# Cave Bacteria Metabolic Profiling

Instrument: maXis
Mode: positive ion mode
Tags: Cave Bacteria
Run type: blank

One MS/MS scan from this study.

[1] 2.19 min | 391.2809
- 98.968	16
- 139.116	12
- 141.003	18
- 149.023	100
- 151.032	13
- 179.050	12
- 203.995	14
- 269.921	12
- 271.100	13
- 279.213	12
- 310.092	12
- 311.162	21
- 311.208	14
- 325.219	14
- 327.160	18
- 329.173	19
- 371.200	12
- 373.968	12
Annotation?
Ion formula probably C24H39O4+. This scan alone may not settle the call. Much of the strong signal is not assigned to this ion.
